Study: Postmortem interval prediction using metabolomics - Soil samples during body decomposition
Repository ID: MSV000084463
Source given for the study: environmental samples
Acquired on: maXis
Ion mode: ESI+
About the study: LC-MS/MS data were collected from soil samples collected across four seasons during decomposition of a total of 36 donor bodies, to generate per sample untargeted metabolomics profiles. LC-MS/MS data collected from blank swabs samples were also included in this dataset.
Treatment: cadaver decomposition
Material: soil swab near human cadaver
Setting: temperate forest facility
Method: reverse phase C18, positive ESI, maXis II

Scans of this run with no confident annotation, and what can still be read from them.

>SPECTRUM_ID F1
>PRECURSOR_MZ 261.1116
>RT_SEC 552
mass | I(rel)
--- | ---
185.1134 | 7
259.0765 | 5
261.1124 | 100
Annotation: Tentative composition C15H17O4+. A better scan would help confirm this.

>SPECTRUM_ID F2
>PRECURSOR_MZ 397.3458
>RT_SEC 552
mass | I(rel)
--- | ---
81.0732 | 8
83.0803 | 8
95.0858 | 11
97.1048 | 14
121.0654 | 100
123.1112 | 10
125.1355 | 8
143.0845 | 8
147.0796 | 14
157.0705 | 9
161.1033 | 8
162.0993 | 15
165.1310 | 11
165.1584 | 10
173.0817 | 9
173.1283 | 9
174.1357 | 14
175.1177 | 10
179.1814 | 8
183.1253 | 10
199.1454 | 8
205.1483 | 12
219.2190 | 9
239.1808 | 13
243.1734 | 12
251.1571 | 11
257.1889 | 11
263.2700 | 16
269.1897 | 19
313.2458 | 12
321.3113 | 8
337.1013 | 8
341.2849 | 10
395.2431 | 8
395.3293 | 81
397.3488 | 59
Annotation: Tentative composition C28H45O+.

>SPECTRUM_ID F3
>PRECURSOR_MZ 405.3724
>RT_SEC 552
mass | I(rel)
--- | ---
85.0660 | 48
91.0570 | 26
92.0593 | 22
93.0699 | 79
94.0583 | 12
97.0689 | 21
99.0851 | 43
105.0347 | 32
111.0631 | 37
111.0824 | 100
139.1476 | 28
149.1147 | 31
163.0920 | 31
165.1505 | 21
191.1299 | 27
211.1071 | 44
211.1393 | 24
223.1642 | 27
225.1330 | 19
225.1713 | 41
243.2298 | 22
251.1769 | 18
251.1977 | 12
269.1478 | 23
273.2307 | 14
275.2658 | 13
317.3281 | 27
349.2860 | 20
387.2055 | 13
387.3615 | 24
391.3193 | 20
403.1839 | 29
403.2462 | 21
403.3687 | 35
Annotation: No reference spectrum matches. No confident formula. Losses from the precursor: H2O to 387.3615. Small ions: 139.1476 C10H19+.

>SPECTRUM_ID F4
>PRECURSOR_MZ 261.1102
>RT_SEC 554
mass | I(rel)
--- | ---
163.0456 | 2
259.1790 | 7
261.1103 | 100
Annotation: Tentative composition C15H17O4+. A better scan would help confirm this.

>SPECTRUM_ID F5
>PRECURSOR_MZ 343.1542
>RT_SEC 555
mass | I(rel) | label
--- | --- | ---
105.0332 | 23 | C7H5O+ benzoyl
163.0744 | 100 | C10H11O2+
164.0531 | 10 | 
164.0852 | 12 | 
327.0518 | 11 | 
341.2572 | 17 | 
341.3554 | 6 | 
Annotation: Likely Di(propylene glycol) dibenzoate, CC(COCC(C)OC(=O)c1ccccc1)OC(=O)c1ccccc1 (C20H22O5, [M+H]+). A better scan would help confirm this.
Candidates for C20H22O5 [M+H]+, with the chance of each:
Di(propylene glycol) dibenzoate, CC(COCC(C)OC(=O)c1ccccc1)OC(=O)c1ccccc1 (76%)
2-(2-benzoyloxypropoxy)propyl benzoate, CC(COC(=O)c1ccccc1)OCC(C)OC(=O)c1ccccc1 (6%)
none of these (18%)

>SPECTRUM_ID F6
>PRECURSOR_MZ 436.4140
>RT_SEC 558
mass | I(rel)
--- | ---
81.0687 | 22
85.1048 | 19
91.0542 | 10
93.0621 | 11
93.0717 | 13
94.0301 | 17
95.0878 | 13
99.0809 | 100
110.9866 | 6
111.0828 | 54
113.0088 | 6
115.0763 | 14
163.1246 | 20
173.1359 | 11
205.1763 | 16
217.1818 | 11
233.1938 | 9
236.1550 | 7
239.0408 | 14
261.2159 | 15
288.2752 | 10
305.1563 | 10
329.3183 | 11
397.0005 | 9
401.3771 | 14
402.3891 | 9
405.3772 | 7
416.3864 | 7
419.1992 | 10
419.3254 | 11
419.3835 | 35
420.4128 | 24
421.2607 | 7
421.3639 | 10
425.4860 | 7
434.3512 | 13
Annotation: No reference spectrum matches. No confident formula. Losses from the precursor: H2O + NH3 to 401.3771. Small ions: 93.0717 C7H9+.

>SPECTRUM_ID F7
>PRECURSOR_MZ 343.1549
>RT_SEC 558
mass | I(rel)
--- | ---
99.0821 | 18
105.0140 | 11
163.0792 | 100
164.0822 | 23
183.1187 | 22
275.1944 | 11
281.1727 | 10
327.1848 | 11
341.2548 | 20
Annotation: Tentative composition C20H23O5+. Much of the strong signal is not assigned to this ion.

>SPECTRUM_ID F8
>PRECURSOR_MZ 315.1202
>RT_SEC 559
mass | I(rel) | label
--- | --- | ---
149.0600 | 100 | C9H9O2+
149.1276 | 4 | 
150.0732 | 18 | 
254.1963 | 13 | 
313.2546 | 8 | 
Annotation: Likely Diethylene glycol dibenzoate, O=C(OCCOCCOC(=O)c1ccccc1)c1ccccc1 (C18H18O5, [M+H]+). A better scan would help confirm this.
Candidates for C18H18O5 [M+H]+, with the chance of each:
Diethylene glycol dibenzoate, O=C(OCCOCCOC(=O)c1ccccc1)c1ccccc1 (82%)
none of these (18%)

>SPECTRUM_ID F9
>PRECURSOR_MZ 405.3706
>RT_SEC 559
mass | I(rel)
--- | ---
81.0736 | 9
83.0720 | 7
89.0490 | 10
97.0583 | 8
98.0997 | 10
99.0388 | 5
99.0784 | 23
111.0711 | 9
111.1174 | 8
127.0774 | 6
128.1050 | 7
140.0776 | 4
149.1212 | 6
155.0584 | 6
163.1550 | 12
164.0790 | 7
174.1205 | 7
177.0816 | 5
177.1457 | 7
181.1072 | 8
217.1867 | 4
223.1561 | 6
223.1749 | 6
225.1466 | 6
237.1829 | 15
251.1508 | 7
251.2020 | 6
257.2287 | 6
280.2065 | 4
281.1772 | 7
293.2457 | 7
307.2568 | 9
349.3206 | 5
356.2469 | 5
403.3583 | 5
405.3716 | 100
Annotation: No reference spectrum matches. No confident formula. Small ions: 163.1550 C6H19N4O+, 111.1174 C8H15+.

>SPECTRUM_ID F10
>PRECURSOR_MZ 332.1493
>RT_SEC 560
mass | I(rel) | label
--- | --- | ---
91.0392 | 11 | C3H7O3+
122.9621 | 13 | 
149.0070 | 11 | 
149.0578 | 100 | C9H9O2+
150.0518 | 10 | 
296.2469 | 7 | 
Annotation: Tentative composition C18H22NO5+. A better scan would help confirm this.
Candidates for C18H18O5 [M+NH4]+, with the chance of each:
Diethylene glycol dibenzoate, O=C(OCCOCCOC(=O)c1ccccc1)c1ccccc1 (29%)
none of these (71%)

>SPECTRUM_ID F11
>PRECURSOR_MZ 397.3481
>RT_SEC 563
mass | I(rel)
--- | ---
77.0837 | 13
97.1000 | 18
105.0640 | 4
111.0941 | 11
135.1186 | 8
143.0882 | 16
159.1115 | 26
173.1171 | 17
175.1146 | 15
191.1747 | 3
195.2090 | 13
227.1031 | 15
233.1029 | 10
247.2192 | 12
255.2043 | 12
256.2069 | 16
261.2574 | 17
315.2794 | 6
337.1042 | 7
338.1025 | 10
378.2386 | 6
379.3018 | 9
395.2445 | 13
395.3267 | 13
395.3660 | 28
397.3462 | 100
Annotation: Tentative composition C28H45O+. A better scan would help confirm this.

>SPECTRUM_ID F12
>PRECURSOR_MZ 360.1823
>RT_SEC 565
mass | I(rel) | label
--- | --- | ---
105.0295 | 20 | 
163.0367 | 17 | 
163.0740 | 100 | C10H11O2+
164.0759 | 21 | 
181.1245 | 9 | 
285.1320 | 9 | 
313.1995 | 4 | 
343.1565 | 10 | C20H23O5+ loss of NH3
350.9240 | 3 | 
Annotation: Tentative composition C20H26NO5+. A better scan would help confirm this.

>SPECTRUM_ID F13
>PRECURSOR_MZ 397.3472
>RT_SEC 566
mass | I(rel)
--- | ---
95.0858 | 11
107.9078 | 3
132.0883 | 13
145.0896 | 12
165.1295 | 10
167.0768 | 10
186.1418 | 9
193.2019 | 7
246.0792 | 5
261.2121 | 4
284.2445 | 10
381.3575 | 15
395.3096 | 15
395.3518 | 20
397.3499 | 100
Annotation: Tentative composition C28H45O+. A better scan would help confirm this.

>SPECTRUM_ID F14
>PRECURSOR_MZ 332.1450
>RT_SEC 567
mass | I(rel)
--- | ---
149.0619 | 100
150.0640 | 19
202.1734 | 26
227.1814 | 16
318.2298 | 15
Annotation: Tentative composition C18H22NO5+. A better scan would help confirm this. Much of the strong signal is not assigned to this ion.

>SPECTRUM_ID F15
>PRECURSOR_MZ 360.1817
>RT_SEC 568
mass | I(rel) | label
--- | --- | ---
105.0318 | 11 | C7H5O+
163.0322 | 8 | 
163.0742 | 100 | C10H11O2+
164.0597 | 14 | 
164.0837 | 7 | 
165.0791 | 7 | 
Annotation: [M+NH4]+ of C20H22O5; best candidate, uncertain: Di(propylene glycol) dibenzoate, CC(COCC(C)OC(=O)c1ccccc1)OC(=O)c1ccccc1. Likely class: Benzene and substituted derivatives.
Candidates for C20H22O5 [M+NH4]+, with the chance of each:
Di(propylene glycol) dibenzoate, CC(COCC(C)OC(=O)c1ccccc1)OC(=O)c1ccccc1 (61%)
2-(2-benzoyloxypropoxy)propyl benzoate, CC(COC(=O)c1ccccc1)OCC(C)OC(=O)c1ccccc1 (14%)
2-(1-benzoyloxypropan-2-yloxy)propyl benzoate, CC(COC(=O)c1ccccc1)OC(C)COC(=O)c1ccccc1 (6%)
3-(3-benzoyloxypropoxy)propyl benzoate, O=C(OCCCOCCCOC(=O)c1ccccc1)c1ccccc1 (4%)
none of these (15%)

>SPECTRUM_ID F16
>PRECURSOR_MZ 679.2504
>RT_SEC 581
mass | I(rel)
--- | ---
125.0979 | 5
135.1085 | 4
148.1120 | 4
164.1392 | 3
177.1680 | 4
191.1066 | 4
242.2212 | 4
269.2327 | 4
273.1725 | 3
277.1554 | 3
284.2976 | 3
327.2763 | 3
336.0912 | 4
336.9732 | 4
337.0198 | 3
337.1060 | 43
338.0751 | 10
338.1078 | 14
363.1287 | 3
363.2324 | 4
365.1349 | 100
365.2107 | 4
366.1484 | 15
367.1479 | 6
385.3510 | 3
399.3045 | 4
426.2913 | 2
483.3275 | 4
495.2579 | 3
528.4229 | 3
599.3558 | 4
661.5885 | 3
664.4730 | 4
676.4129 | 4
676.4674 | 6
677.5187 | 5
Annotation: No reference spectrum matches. No confident formula.

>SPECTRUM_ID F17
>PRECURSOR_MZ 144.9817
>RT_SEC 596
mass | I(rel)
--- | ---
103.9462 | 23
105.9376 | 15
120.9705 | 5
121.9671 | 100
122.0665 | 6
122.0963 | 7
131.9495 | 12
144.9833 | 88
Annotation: Tentative composition C5H2N2NaS+. A better scan would help confirm this. Much of the strong signal is not assigned to this ion.

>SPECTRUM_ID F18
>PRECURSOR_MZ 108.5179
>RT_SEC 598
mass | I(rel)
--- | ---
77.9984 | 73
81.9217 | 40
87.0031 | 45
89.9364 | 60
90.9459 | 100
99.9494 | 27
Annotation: Likely inorganic or metal-containing ion. A better scan would help confirm this.
